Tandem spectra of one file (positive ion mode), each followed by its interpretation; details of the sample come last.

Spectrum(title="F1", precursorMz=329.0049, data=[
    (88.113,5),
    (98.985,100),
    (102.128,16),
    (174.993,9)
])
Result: Ion formula probably C9H19Cl3O4P+. Likely class: Organic phosphoric acids and derivatives. The selected precursor is its M+2 isotope peak. RT 10.6 min. CE 40.

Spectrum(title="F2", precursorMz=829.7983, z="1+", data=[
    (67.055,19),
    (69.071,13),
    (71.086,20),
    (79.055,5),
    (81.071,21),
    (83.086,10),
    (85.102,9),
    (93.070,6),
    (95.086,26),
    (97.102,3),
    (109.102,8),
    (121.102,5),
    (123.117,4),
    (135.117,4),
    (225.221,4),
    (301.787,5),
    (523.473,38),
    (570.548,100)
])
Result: Small ions: 121.102 C9H13+, 109.102 C8H13+, 95.086 C7H11+, 93.070 C7H9+, 83.086 C6H11+, 81.071 C6H9+, 71.086 C5H11+, 67.055 C5H7+. RT 10.6 min. CE 40.

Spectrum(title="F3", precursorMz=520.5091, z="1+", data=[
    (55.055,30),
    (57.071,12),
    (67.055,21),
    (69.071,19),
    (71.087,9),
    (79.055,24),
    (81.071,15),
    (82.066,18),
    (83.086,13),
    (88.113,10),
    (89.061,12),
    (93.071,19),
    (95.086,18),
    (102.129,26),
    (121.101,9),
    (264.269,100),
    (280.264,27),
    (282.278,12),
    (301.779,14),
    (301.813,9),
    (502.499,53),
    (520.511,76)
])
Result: The ion is C34H66NO2+. RT 10.6 min. CE 40.
Peak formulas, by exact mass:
- 520.511 = precursor
- 121.101 = C9H13+
- 102.129 = C6H16N+
- 95.086 = C7H11+
- 93.071 = C7H9+
- 88.113 = C5H14N+
- 83.086 = C6H11+
- 82.066 = C5H8N+
- 81.071 = C6H9+
- 79.055 = C6H7+
- 71.087 = C5H11+
- 69.071 = C5H9+
- 67.055 = C5H7+
- 57.071 = C4H9+
- 55.055 = C4H7+

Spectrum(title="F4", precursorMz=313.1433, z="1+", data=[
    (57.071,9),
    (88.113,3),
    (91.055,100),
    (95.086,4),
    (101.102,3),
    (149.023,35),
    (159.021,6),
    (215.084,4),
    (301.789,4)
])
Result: [M+H]+ of C19H20O4; probably Benzyl butyl phthalate, CCCCOC(=O)c1ccccc1C(=O)OCc1ccccc1 or a near isomer. Likely class: Benzene and substituted derivatives. RT 10.6 min. CE 40.
Peak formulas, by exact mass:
- 149.023 = C8H5O3+ loss of C11H16O
- 91.055 = C7H7+
- 57.071 = C4H9+
Chance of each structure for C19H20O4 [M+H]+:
- Benzyl butyl phthalate, CCCCOC(=O)c1ccccc1C(=O)OCc1ccccc1, p=0.82
- other, p=0.18

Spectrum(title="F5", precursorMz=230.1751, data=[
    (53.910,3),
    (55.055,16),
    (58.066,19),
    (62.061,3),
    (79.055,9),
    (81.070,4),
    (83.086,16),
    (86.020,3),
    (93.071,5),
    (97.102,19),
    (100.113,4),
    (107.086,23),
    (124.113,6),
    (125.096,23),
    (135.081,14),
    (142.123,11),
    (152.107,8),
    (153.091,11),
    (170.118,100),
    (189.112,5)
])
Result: Ion C12H24NO3+, likely [M+H]+ of C12H23NO3; structure open. Likely class: Fatty Acyls. RT 10.6 min. CE 40.
Peak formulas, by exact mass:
- 170.118 = C9H16NO2+ loss of C3H8O
- 153.091 = C9H13O2+ loss of C3H11NO
- 152.107 = C9H14NO+ loss of C3H10O2
- 142.123 = C8H16NO+ loss of C4H8O2
- 135.081 = C9H11O+ loss of C3H13NO2
- 125.096 = C8H13O+ loss of C4H11NO2
- 124.113 = C8H14N+ loss of C4H10O3
- 107.086 = C8H11+ loss of C4H13NO3
- 97.102 = C7H13+ loss of C5H11NO3
- 93.071 = C7H9+ loss of C5H15NO3
- 83.086 = C6H11+ loss of C6H13NO3
- 81.070 = C6H9+ loss of C6H15NO3
- 79.055 = C6H7+ loss of C6H17NO3
- 58.066 = C3H8N+ loss of C9H16O3
- 55.055 = C4H7+ loss of C8H17NO3

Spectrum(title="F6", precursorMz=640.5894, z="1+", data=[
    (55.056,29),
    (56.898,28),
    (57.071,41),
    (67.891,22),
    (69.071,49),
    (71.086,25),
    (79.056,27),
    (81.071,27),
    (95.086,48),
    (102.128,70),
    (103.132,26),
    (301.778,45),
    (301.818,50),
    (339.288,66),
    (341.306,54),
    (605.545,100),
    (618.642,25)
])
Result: Ion formula probably C39H78NO5+. This scan alone may not settle the call. RT 10.6 min. CE 40.

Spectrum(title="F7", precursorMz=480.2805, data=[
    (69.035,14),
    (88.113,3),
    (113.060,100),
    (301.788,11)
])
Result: [M+NH4]+ of C22H38O10; best candidate, uncertain: C=C(C)C(=O)OCCOCCOCCOCCOCCOCCOCCOC(=O)C(=C)C. Likely class: Carboxylic acids and derivatives. RT 10.6 min. CE 40.
Peak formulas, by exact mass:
- 113.060 = C6H9O2+
- 69.035 = C4H5O+
Chance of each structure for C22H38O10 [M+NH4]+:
- C=C(C)C(=O)OCCOCCOCCOCCOCCOCCOCCOC(=O)C(=C)C, p=0.55
- other, p=0.45

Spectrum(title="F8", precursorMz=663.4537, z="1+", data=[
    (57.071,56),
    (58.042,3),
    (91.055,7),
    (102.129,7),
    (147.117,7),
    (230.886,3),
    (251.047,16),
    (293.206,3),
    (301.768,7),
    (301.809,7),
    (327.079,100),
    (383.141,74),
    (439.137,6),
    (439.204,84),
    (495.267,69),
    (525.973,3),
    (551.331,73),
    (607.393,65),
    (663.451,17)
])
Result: Small ions: 102.129 C6H16N+, 91.055 C7H7+. RT 10.6 min. CE 40.

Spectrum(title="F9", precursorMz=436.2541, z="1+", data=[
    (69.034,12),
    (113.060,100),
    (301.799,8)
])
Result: Tentatively C=C(C)C(=O)OCCOCCOCCOCCOCCOCCOC(=O)C(=C)C or a related isomer (C20H34O9, [M+NH4]+). Likely class: Carboxylic acids and derivatives. RT 10.6 min. CE 40.
Peak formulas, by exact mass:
- 113.060 = C6H9O2+
- 69.034 = C4H5O+
Chance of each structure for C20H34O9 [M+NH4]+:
- C=C(C)C(=O)OCCOCCOCCOCCOCCOCCOC(=O)C(=C)C, p=0.37
- other, p=0.63

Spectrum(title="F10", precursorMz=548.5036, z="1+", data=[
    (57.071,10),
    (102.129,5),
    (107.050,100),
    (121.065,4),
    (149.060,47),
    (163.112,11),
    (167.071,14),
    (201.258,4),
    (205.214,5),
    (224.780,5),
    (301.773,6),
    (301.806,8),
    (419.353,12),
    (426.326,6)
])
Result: [M+NH4]+ of C35H62O3; probably Irganox 1076, CCCCCCCCCCCCCCCCCCOC(=O)CCc1cc(C(C)(C)C)c(O)c(C(C)(C)C)c1 or a near isomer. Likely class: Fatty Acyls. RT 10.6 min. CE 40.
Peak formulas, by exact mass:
- 167.071 = C9H11O3+
- 163.112 = C11H15O+
- 149.060 = C9H9O2+
- 121.065 = C8H9O+
- 107.050 = C7H7O+
- 57.071 = C4H9+
Chance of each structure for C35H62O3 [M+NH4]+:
- Irganox 1076, CCCCCCCCCCCCCCCCCCOC(=O)CCc1cc(C(C)(C)C)c(O)c(C(C)(C)C)c1, p=0.77
- other, p=0.23

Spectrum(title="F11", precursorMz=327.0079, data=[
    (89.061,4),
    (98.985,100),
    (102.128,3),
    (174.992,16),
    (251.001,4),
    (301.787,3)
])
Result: Ion formula probably C9H19Cl3O4P+. Likely class: Organic phosphoric acids and derivatives. RT 10.6 min. CE 40.
Chance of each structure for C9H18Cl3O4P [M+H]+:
- Tris(1-chloro-2-propyl)phosphate, CC(CCl)OP(=O)(OC(C)CCl)OC(C)CCl, p=0.30
- Tris(2-chloropropyl) phosphate, CC(Cl)COP(=O)(OCC(C)Cl)OCC(C)Cl, p=0.04
- other, p=0.66

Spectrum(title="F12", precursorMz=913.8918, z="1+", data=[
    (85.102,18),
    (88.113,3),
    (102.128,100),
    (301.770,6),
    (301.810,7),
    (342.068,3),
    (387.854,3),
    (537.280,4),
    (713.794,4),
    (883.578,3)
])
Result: Small ions: 102.128 C6H16N+, 85.102 C6H13+. RT 10.6 min. CE 40.

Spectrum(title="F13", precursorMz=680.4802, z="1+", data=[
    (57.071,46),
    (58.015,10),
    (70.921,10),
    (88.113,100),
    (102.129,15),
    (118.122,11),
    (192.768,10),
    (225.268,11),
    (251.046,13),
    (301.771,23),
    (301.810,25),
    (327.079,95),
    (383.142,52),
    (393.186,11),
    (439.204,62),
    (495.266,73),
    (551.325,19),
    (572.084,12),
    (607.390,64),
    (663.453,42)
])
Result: The ion is C42H67NO4P+. Another ion of the same compound would help confirm this. RT 10.6 min. CE 40.

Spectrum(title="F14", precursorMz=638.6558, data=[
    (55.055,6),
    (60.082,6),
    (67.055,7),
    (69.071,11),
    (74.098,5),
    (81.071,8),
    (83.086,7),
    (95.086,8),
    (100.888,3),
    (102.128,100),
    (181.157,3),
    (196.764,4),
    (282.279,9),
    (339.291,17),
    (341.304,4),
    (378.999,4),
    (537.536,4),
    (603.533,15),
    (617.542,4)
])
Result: Formula candidates: C40H84N3O2+ 0.19. Small ions: 102.128 C6H16N+, 95.086 C7H11+, 83.086 C6H11+, 67.055 C5H7+. RT 10.6 min. CE 40.

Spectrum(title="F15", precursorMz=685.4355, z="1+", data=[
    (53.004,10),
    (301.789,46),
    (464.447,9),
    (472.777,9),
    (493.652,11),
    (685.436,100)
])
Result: The ion is C42H63NaO4P+. Another ion of the same compound would help confirm this. RT 10.6 min. CE 40.

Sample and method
Instrument: Thermo Q Exactive HF hybrid Orbitrap
This injection: run type: blank
Dataset: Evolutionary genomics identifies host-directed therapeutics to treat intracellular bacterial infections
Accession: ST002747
